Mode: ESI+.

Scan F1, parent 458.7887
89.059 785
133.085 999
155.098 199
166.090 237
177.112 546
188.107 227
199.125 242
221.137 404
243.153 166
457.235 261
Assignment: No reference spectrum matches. Formula: undetermined. Fragments with one fitting formula: 89.059 C4H9O2+. Retention time: 3.5 min.

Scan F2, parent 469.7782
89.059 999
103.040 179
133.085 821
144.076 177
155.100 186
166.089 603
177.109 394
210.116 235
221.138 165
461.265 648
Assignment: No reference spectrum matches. Formula: undetermined. Fragments with one fitting formula: 144.076 C5H10N3O2+, 103.040 C4H7O3+, 89.059 C4H9O2+. Retention time: 3.5 min.

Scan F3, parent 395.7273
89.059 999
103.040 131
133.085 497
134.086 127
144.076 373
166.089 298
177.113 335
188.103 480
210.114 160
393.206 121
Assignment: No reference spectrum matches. Formula: undetermined. Fragments with one fitting formula: 144.076 C5H10N3O2+, 89.059 C4H9O2+. Retention time: 3.4 min.

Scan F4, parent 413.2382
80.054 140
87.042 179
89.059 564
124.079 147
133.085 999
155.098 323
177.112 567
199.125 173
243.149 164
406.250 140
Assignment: Probably not a sample metabolite as such: magnesium adduct ion, MgC15H39N3O6S+. Estimated probability 0.61. Retention time: 3.4 min.

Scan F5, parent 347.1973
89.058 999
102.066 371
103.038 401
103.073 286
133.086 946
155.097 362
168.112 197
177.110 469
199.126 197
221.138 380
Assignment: Probably not a sample metabolite as such: magnesium adduct ion, MgC18H31N2OS+. Estimated probability 0.64. Retention time: 3.3 min.

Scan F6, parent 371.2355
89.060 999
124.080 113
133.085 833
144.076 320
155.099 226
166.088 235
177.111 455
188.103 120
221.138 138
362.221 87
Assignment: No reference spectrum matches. Formula: undetermined. Fragments with one fitting formula: 144.076 C5H10N3O2+, 89.060 C4H9O2+. Retention time: 3.3 min.

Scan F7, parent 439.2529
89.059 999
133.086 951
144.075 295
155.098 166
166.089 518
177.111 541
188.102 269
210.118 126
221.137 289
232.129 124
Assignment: Tentative composition C20H39O10+. This ion alone may not settle the call. Estimated probability 0.65. Retention time: 3.5 min.

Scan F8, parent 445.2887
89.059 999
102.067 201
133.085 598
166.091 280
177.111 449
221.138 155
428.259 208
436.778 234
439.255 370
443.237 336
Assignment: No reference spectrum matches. Formula: undetermined. Fragments with one fitting formula: 89.059 C4H9O2+. Retention time: 3.5 min.

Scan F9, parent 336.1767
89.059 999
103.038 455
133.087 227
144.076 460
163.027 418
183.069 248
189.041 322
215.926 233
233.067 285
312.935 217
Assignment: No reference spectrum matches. Ranked ion formulas (unconfirmed): C13H26N3O7+ 0.08. Fragments with one fitting formula: 144.076 C5H10N3O2+, 89.059 C4H9O2+. Retention time: 3.2 min.

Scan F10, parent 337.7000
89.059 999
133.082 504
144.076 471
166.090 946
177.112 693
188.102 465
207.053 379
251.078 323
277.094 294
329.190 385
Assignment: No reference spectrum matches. Formula: undetermined. Fragments with one fitting formula: 89.059 C4H9O2+. Retention time: 3.2 min.

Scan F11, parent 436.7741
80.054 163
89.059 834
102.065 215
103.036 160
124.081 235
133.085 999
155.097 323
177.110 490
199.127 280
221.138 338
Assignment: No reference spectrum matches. Formula: undetermined. Fragments with one fitting formula: 89.059 C4H9O2+. Retention time: 3.5 min.

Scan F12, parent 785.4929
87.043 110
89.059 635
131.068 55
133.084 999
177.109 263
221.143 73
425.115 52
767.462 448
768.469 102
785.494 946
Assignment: Tentative composition C34H74NO18+. The selected precursor is its M+1 isotope peak. Retention time: 3.4 min.

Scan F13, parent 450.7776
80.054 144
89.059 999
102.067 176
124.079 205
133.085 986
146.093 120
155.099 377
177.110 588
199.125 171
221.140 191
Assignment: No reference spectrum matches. Formula: undetermined. Fragments with one fitting formula: 89.059 C4H9O2+. Retention time: 3.5 min.

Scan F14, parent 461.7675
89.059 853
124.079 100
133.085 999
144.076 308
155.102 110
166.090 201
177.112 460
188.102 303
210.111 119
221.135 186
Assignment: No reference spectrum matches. Formula: undetermined. Fragments with one fitting formula: 144.076 C5H10N3O2+, 89.059 C4H9O2+. Retention time: 3.5 min.

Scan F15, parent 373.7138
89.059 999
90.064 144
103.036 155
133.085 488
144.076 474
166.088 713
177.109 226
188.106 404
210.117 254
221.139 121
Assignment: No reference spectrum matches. Formula: undetermined. Fragments with one fitting formula: 144.076 C5H10N3O2+, 89.059 C4H9O2+. Retention time: 3.3 min.

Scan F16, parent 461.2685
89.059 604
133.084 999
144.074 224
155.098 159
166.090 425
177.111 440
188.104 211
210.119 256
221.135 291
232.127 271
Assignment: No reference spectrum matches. Formula: undetermined. Fragments with one fitting formula: 89.059 C4H9O2+. Retention time: 3.5 min.

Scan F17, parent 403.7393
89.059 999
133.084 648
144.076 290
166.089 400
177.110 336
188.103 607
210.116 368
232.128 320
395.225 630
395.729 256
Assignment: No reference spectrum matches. Formula: undetermined. Fragments with one fitting formula: 144.076 C5H10N3O2+, 89.059 C4H9O2+. Retention time: 3.4 min.

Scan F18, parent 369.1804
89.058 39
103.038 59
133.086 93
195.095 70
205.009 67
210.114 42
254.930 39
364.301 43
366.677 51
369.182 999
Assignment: Ion C21H25N2O4+, likely [M+H]+ of C21H24N2O4; structure open. Retention time: 3.3 min.

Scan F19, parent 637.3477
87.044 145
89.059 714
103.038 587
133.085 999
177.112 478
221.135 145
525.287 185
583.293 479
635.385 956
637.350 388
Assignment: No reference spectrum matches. Formula: undetermined. Fragments with one fitting formula: 103.038 C4H7O3+, 89.059 C4H9O2+, 87.044 C4H7O2+. Retention time: 3.2 min.

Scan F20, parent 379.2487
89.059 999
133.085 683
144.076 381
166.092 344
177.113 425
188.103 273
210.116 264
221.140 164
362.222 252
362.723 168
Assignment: Tentative composition C22H35O5+. A better scan would help confirm this. Estimated probability 0.69. Retention time: 3.3 min.

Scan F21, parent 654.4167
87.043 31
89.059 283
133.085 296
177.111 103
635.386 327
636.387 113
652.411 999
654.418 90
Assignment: Likely HO-PEG14-OH, OCCOCCOCCOCCOCCOCCOCCOCCOCCOCCOCCOCCOCCOCCO (C28H58O15, [M+NH4]+). The selected precursor is its M+2 isotope peak. Estimated probability 0.70. Retention time: 3.2 min.

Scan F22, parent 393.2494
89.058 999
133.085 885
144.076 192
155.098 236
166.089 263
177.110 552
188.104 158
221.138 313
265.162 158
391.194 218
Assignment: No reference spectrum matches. Formula: undetermined. Retention time: 3.4 min.

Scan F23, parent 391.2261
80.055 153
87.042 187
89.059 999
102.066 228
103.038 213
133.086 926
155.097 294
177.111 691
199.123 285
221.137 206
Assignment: Probably not a sample metabolite as such: magnesium adduct ion, MgC14H36N2O7Na+. Estimated probability 0.58. Retention time: 3.4 min.

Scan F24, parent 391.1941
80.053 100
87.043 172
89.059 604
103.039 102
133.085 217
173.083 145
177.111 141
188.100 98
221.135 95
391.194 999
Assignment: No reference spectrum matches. Formula: undetermined. Fragments with one fitting formula: 103.039 C4H7O3+, 89.059 C4H9O2+, 87.043 C4H7O2+. Retention time: 3.4 min.

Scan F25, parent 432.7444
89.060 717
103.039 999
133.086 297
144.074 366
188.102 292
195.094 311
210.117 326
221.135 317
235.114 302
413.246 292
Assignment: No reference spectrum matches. Formula: undetermined. Fragments with one fitting formula: 133.086 C6H13O3+, 103.039 C4H7O3+, 89.060 C4H9O2+. Retention time: 3.4 min.

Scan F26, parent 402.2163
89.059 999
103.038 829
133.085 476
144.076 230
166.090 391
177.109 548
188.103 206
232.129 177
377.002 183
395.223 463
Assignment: Probably not a sample metabolite as such: magnesium adduct ion, MgC12H34N4O9+. Estimated probability 0.68. Retention time: 3.4 min.

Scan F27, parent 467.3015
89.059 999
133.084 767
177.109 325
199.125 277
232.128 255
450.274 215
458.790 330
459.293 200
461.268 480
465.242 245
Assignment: Tentative composition C26H43O7+. A better scan would help confirm this. Some main peaks are unassigned, so the spectrum may be mixed. Retention time: 3.5 min.

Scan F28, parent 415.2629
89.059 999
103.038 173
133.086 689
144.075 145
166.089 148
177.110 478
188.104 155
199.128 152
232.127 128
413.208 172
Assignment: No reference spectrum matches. Formula: undetermined. Fragments with one fitting formula: 133.086 C6H13O3+, 103.038 C4H7O3+, 89.059 C4H9O2+. Retention time: 3.4 min.

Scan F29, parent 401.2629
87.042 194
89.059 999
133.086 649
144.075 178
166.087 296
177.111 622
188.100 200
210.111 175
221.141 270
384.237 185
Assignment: Tentative composition C20H37N2O6+. A better scan would help confirm this. Estimated probability 0.50. Retention time: 3.4 min.

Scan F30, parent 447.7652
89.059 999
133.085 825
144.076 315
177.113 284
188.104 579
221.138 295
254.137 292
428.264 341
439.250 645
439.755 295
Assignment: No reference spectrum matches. Formula: undetermined. Fragments with one fitting formula: 144.076 C5H10N3O2+, 89.059 C4H9O2+. Retention time: 3.5 min.

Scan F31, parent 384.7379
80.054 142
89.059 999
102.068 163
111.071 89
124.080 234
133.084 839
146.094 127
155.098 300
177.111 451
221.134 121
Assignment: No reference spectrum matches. Formula: undetermined. Fragments with one fitting formula: 89.059 C4H9O2+. Retention time: 3.4 min.

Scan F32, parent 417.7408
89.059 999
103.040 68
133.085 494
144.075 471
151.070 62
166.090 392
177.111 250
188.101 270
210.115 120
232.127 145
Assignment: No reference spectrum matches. Formula: undetermined. Fragments with one fitting formula: 144.075 C5H10N3O2+. Retention time: 3.4 min.

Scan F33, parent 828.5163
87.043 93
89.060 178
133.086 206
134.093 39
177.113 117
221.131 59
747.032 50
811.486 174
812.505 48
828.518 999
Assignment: Tentative composition C36H78NO19+. Retention time: 3.4 min.

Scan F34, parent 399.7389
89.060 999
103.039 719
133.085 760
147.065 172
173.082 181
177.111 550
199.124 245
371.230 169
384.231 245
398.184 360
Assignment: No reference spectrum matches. Formula: undetermined. Fragments with one fitting formula: 103.039 C4H7O3+, 89.060 C4H9O2+. Retention time: 3.4 min.

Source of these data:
Organism: Homo sapiens
Instrument: maXis impact HD
Method: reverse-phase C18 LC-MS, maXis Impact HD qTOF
Material: stool (fecal swab)
Extract: 90% ethanol-water
Dataset: American Gut Phase 1 - Metabolomics
